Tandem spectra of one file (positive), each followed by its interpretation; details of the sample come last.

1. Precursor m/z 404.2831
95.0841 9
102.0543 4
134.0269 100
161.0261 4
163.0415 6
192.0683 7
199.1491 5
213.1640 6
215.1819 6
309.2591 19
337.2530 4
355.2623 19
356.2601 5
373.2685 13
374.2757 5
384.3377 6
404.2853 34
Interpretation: Tentative composition C21H42NO4S+. RT = 7.3 min.
Fragment ions: 102.0543 = C4H8NO2+; 134.0269 = C4H8NO2S+; 161.0261 = C6H9O3S+; 192.0683 = C7H14NO3S+; 199.1491 = C15H19+; 213.1640 = C16H21+ (loss of C5H21NO4S); 215.1819 = C13H27S+ (loss of C8H15NO4); 309.2591 = C20H37S+ (loss of CH5NO4); 356.2601 = C20H38NO2S+ (loss of CH4O2); 404.2853 = C21H42NO4S+ (precursor)

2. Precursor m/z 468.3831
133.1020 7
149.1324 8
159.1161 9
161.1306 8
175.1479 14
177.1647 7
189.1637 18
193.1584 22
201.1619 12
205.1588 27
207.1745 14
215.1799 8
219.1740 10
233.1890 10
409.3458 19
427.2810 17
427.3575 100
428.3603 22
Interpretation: Tentative composition C31H50NO2+. Another ion of the same compound would help confirm this. RT = 7.3 min.
Fragment ions: 133.1020 = C10H13+; 149.1324 = C11H17+; 159.1161 = C12H15+; 175.1479 = C13H19+; 177.1647 = C13H21+; 189.1637 = C14H21+; 193.1584 = C13H21O+; 205.1588 = C14H21O+; 207.1745 = C14H23O+; 215.1799 = C16H23+; 219.1740 = C15H23O+; 233.1890 = C16H25O+; 409.3458 = C29H45O+ (loss of C2H5NO); 427.3575 = C29H47O2+ (loss of C2H3N)

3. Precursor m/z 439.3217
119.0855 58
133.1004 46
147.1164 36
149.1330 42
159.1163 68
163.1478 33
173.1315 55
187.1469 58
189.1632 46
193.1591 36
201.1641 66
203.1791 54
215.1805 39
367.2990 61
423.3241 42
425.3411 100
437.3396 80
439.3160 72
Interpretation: Fragments with one fitting formula: 163.1478 C12H19+, 149.1330 C11H17+, 147.1164 C11H15+, 119.0855 C9H11+. No confident formula. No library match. RT = 7.3 min

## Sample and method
Organism: Mus musculus
Mass spectrometer: maXis
Treatment: control with PIC
Material: cecum
Dataset: CalTech murine model autism study
